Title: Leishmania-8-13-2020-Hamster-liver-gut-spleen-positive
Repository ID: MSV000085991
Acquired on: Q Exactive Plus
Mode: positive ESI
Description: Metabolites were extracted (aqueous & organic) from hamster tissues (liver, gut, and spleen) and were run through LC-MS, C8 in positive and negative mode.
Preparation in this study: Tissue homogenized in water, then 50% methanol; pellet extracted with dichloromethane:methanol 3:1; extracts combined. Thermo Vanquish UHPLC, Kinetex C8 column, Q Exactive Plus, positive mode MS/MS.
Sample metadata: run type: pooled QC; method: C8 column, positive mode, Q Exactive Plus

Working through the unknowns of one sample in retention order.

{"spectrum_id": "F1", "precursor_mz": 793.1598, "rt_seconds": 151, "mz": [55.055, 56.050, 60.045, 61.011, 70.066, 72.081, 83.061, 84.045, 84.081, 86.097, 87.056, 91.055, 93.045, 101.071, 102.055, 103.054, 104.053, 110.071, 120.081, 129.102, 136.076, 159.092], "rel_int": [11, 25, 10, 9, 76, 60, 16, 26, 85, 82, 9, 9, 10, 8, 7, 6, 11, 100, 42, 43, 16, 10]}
Low-mass fragments fit 159.092 C10H11N2+, 136.076 C8H10NO+, 120.081 C8H10N+, 110.071 C5H8N3+, 103.054 C8H7+, 102.055 C4H8NO2+, 101.071 C4H9N2O+, 93.045 C5H5N2+, 91.055 C7H7+, 87.056 C3H7N2O+, 86.097 C5H12N+, 84.081 C5H10N+, 84.045 C4H6NO+, 83.061 C4H7N2+, 72.081 C4H10N+, 70.066 C4H8N+, 60.045 C2H6NO+, 56.050 C3H6N+, 55.055 C4H7+. Often a marker: 136.076 (tyrosine immonium), 120.081 (phenylalanine immonium), 110.071 (histidine immonium); isomers are possible. No confident formula. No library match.

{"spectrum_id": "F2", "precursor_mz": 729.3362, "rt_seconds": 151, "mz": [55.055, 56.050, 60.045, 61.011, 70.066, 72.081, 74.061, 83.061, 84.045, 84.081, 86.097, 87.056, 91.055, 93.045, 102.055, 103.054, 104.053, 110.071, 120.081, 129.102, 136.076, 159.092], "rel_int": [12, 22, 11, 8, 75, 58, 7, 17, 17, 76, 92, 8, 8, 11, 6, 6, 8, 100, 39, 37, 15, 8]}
Low-mass fragments fit 159.092 C10H11N2+, 136.076 C8H10NO+, 120.081 C8H10N+, 110.071 C5H8N3+, 103.054 C8H7+, 102.055 C4H8NO2+, 93.045 C5H5N2+, 91.055 C7H7+, 87.056 C3H7N2O+, 86.097 C5H12N+, 84.081 C5H10N+, 84.045 C4H6NO+, 83.061 C4H7N2+, 74.061 C3H8NO+, 72.081 C4H10N+, 70.066 C4H8N+, 60.045 C2H6NO+, 56.050 C3H6N+, 55.055 C4H7+. Often a marker: 136.076 (tyrosine immonium), 120.081 (phenylalanine immonium), 110.071 (histidine immonium); isomers are possible. No confident formula. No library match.

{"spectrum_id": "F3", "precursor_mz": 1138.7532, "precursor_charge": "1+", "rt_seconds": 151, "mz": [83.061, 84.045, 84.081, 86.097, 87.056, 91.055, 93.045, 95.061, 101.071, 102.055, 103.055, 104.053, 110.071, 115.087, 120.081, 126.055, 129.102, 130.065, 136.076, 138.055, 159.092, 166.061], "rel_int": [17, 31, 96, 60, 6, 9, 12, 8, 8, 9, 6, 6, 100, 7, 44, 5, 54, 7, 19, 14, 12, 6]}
Low-mass fragments fit 159.092 C10H11N2+, 130.065 C9H8N+, 120.081 C8H10N+, 115.087 C5H11N2O+, 110.071 C5H8N3+, 103.055 C8H7+, 102.055 C4H8NO2+, 101.071 C4H9N2O+, 95.061 C5H7N2+, 93.045 C5H5N2+, 91.055 C7H7+, 87.056 C3H7N2O+, 86.097 C5H12N+, 84.081 C5H10N+, 84.045 C4H6NO+, 83.061 C4H7N2+. Often a marker: 120.081 (phenylalanine immonium), 110.071 (histidine immonium), 86.097 (leucine or isoleucine immonium); isomers are possible. No confident formula. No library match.

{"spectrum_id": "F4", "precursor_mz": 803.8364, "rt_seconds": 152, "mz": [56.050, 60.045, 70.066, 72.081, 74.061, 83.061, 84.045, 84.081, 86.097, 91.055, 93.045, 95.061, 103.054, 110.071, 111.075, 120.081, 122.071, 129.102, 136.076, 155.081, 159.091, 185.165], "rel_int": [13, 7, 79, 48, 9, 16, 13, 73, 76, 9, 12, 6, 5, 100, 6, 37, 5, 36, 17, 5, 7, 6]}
Low-mass fragments fit 159.091 C10H11N2+, 136.076 C8H10NO+, 120.081 C8H10N+, 110.071 C5H8N3+, 103.054 C8H7+, 95.061 C5H7N2+, 93.045 C5H5N2+, 91.055 C7H7+, 86.097 C5H12N+, 84.081 C5H10N+, 84.045 C4H6NO+, 83.061 C4H7N2+, 74.061 C3H8NO+, 72.081 C4H10N+, 70.066 C4H8N+, 60.045 C2H6NO+, 56.050 C3H6N+. Often a marker: 136.076 (tyrosine immonium), 120.081 (phenylalanine immonium), 110.071 (histidine immonium); isomers are possible. No confident formula. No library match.

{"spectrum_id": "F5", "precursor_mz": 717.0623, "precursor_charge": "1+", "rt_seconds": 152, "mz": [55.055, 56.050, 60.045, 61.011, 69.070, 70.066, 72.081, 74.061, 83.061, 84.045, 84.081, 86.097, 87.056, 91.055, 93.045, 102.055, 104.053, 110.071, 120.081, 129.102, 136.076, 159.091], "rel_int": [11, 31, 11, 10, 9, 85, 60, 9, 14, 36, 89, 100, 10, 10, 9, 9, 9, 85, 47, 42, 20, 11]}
Low-mass fragments fit 159.091 C10H11N2+, 120.081 C8H10N+, 110.071 C5H8N3+, 102.055 C4H8NO2+, 93.045 C5H5N2+, 91.055 C7H7+, 87.056 C3H7N2O+, 86.097 C5H12N+, 84.081 C5H10N+, 84.045 C4H6NO+, 83.061 C4H7N2+, 74.061 C3H8NO+, 72.081 C4H10N+, 70.066 C4H8N+, 69.070 C5H9+, 60.045 C2H6NO+, 56.050 C3H6N+, 55.055 C4H7+. Often a marker: 120.081 (phenylalanine immonium), 110.071 (histidine immonium), 86.097 (leucine or isoleucine immonium); isomers are possible. No confident formula. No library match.

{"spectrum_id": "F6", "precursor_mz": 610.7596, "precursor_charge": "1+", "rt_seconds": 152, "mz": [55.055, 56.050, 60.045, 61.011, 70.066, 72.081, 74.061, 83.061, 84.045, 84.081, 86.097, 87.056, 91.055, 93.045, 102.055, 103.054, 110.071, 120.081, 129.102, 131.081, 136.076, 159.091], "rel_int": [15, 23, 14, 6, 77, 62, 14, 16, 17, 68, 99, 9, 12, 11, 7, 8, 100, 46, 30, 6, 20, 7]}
Low-mass fragments fit 159.091 C10H11N2+, 136.076 C8H10NO+, 131.081 C5H11N2O2+, 120.081 C8H10N+, 110.071 C5H8N3+, 103.054 C8H7+, 102.055 C4H8NO2+, 93.045 C5H5N2+, 91.055 C7H7+, 87.056 C3H7N2O+, 86.097 C5H12N+, 84.081 C5H10N+, 84.045 C4H6NO+, 83.061 C4H7N2+, 74.061 C3H8NO+, 72.081 C4H10N+, 70.066 C4H8N+, 60.045 C2H6NO+, 56.050 C3H6N+, 55.055 C4H7+. Often a marker: 136.076 (tyrosine immonium), 120.081 (phenylalanine immonium), 110.071 (histidine immonium); isomers are possible. No confident formula. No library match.

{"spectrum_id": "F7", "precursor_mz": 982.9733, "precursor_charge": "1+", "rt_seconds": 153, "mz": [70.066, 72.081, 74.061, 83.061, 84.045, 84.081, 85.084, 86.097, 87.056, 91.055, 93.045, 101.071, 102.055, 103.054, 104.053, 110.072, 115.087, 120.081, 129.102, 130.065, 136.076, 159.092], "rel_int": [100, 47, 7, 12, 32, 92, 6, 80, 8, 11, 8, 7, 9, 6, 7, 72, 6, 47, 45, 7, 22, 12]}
Low-mass fragments fit 159.092 C10H11N2+, 136.076 C8H10NO+, 130.065 C9H8N+, 120.081 C8H10N+, 115.087 C5H11N2O+, 110.072 C5H8N3+, 103.054 C8H7+, 102.055 C4H8NO2+, 101.071 C4H9N2O+, 93.045 C5H5N2+, 91.055 C7H7+, 87.056 C3H7N2O+, 86.097 C5H12N+, 84.081 C5H10N+, 84.045 C4H6NO+, 83.061 C4H7N2+, 74.061 C3H8NO+, 72.081 C4H10N+, 70.066 C4H8N+. Often a marker: 136.076 (tyrosine immonium), 120.081 (phenylalanine immonium), 110.072 (histidine immonium); isomers are possible. No confident formula. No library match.

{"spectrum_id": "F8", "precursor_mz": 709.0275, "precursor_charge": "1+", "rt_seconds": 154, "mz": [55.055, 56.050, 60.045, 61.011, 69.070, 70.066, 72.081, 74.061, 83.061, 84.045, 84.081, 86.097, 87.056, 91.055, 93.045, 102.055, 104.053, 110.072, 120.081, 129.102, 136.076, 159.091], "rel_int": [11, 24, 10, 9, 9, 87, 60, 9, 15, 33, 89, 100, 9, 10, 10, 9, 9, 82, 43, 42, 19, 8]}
Low-mass fragments fit 136.076 C8H10NO+, 120.081 C8H10N+, 110.072 C5H8N3+, 102.055 C4H8NO2+, 93.045 C5H5N2+, 91.055 C7H7+, 87.056 C3H7N2O+, 86.097 C5H12N+, 84.081 C5H10N+, 84.045 C4H6NO+, 83.061 C4H7N2+, 74.061 C3H8NO+, 72.081 C4H10N+, 70.066 C4H8N+, 69.070 C5H9+, 60.045 C2H6NO+, 56.050 C3H6N+, 55.055 C4H7+. Often a marker: 136.076 (tyrosine immonium), 120.081 (phenylalanine immonium), 110.072 (histidine immonium); isomers are possible. No confident formula. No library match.

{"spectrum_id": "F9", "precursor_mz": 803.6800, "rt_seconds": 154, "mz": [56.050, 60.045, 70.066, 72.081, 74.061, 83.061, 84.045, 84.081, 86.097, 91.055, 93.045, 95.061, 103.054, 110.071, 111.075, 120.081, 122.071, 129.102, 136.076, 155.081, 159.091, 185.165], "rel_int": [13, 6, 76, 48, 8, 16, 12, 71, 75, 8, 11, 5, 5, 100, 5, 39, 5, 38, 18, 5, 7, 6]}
Low-mass fragments fit 159.091 C10H11N2+, 122.071 C6H8N3+, 120.081 C8H10N+, 110.071 C5H8N3+, 103.054 C8H7+, 95.061 C5H7N2+, 93.045 C5H5N2+, 91.055 C7H7+, 86.097 C5H12N+, 84.081 C5H10N+, 84.045 C4H6NO+, 83.061 C4H7N2+, 74.061 C3H8NO+, 72.081 C4H10N+, 70.066 C4H8N+, 60.045 C2H6NO+, 56.050 C3H6N+. Often a marker: 120.081 (phenylalanine immonium), 110.071 (histidine immonium), 86.097 (leucine or isoleucine immonium); isomers are possible. No confident formula. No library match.

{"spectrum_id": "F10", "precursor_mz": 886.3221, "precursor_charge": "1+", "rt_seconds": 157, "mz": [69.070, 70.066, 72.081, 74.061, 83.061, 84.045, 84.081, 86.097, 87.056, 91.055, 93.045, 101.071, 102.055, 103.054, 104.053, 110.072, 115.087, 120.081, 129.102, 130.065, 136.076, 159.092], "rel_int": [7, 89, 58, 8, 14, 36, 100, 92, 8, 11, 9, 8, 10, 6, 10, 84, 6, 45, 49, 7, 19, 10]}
Low-mass fragments fit 159.092 C10H11N2+, 136.076 C8H10NO+, 130.065 C9H8N+, 120.081 C8H10N+, 115.087 C5H11N2O+, 110.072 C5H8N3+, 103.054 C8H7+, 102.055 C4H8NO2+, 101.071 C4H9N2O+, 93.045 C5H5N2+, 91.055 C7H7+, 87.056 C3H7N2O+, 86.097 C5H12N+, 84.081 C5H10N+, 84.045 C4H6NO+, 83.061 C4H7N2+, 74.061 C3H8NO+, 72.081 C4H10N+, 70.066 C4H8N+, 69.070 C5H9+. Often a marker: 136.076 (tyrosine immonium), 120.081 (phenylalanine immonium), 110.072 (histidine immonium); isomers are possible. No confident formula. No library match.

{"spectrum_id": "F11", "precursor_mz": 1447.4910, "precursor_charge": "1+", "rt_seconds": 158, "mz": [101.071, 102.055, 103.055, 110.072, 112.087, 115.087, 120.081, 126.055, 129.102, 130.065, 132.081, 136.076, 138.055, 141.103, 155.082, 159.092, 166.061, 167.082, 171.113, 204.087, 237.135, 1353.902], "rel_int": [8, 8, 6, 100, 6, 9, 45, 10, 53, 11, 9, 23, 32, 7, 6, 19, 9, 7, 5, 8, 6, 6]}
Low-mass fragments fit 171.113 C8H15N2O2+, 159.092 C10H11N2+, 141.103 C7H13N2O+, 136.076 C8H10NO+, 132.081 C9H10N+, 130.065 C9H8N+, 129.102 C6H13N2O+, 120.081 C8H10N+, 115.087 C5H11N2O+, 112.087 C5H10N3+, 110.072 C5H8N3+, 103.055 C8H7+, 102.055 C4H8NO2+, 101.071 C4H9N2O+. Often a marker: 159.092 (tryptophan immonium), 136.076 (tyrosine immonium), 120.081 (phenylalanine immonium); isomers are possible. No confident formula. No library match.

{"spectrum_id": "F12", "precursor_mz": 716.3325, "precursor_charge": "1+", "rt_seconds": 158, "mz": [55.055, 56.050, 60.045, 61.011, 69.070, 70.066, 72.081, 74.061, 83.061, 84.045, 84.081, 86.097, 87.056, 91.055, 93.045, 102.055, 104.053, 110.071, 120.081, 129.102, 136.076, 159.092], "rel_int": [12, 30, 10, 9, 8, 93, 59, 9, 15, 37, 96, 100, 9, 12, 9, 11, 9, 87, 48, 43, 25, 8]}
Low-mass fragments fit 159.092 C10H11N2+, 120.081 C8H10N+, 110.071 C5H8N3+, 102.055 C4H8NO2+, 93.045 C5H5N2+, 91.055 C7H7+, 87.056 C3H7N2O+, 86.097 C5H12N+, 84.081 C5H10N+, 84.045 C4H6NO+, 83.061 C4H7N2+, 74.061 C3H8NO+, 72.081 C4H10N+, 70.066 C4H8N+, 69.070 C5H9+, 60.045 C2H6NO+, 56.050 C3H6N+, 55.055 C4H7+. Often a marker: 120.081 (phenylalanine immonium), 110.071 (histidine immonium), 84.081 (lysine or pipecolate immonium); isomers are possible. No confident formula. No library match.

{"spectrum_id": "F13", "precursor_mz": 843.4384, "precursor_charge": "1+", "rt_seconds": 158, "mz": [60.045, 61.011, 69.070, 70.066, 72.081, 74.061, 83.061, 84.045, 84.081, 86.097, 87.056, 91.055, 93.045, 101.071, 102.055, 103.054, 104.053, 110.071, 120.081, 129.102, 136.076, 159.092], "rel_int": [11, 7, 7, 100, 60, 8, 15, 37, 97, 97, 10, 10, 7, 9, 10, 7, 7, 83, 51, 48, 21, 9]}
Low-mass fragments fit 159.092 C10H11N2+, 136.076 C8H10NO+, 120.081 C8H10N+, 110.071 C5H8N3+, 103.054 C8H7+, 102.055 C4H8NO2+, 101.071 C4H9N2O+, 93.045 C5H5N2+, 91.055 C7H7+, 87.056 C3H7N2O+, 86.097 C5H12N+, 84.081 C5H10N+, 84.045 C4H6NO+, 83.061 C4H7N2+, 74.061 C3H8NO+, 72.081 C4H10N+, 70.066 C4H8N+, 69.070 C5H9+, 60.045 C2H6NO+. Often a marker: 136.076 (tyrosine immonium), 120.081 (phenylalanine immonium), 110.071 (histidine immonium); isomers are possible. No confident formula. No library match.

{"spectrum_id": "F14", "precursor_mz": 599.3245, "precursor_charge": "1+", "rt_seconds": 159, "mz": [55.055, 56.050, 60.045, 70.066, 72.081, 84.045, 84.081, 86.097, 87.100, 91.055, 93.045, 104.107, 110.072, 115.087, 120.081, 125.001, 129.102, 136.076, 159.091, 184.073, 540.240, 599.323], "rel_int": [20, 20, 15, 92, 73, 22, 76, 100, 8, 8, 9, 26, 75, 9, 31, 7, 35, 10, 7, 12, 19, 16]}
Low-mass fragments fit 129.102 C6H13N2O+, 120.081 C8H10N+, 115.087 C5H11N2O+, 110.072 C5H8N3+, 104.107 C5H14NO+, 93.045 C5H5N2+, 91.055 C7H7+, 86.097 C5H12N+, 84.081 C5H10N+, 84.045 C4H6NO+, 72.081 C4H10N+, 70.066 C4H8N+, 60.045 C2H6NO+, 56.050 C3H6N+, 55.055 C4H7+. Often a marker: 120.081 (phenylalanine immonium), 110.072 (histidine immonium), 104.107 (choline); isomers are possible. No confident formula. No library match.

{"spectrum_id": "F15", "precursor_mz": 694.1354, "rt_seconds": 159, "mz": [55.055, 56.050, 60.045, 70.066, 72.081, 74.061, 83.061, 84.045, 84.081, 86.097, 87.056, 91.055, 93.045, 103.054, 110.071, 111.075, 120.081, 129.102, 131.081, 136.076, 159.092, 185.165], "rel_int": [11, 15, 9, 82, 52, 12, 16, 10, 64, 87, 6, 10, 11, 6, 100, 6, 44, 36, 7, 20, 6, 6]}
Low-mass fragments fit 159.092 C10H11N2+, 136.076 C8H10NO+, 131.081 C5H11N2O2+, 120.081 C8H10N+, 110.071 C5H8N3+, 103.054 C8H7+, 93.045 C5H5N2+, 91.055 C7H7+, 87.056 C3H7N2O+, 86.097 C5H12N+, 84.081 C5H10N+, 84.045 C4H6NO+, 83.061 C4H7N2+, 74.061 C3H8NO+, 72.081 C4H10N+, 70.066 C4H8N+, 60.045 C2H6NO+, 56.050 C3H6N+, 55.055 C4H7+. Often a marker: 136.076 (tyrosine immonium), 120.081 (phenylalanine immonium), 110.071 (histidine immonium); isomers are possible. No confident formula. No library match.
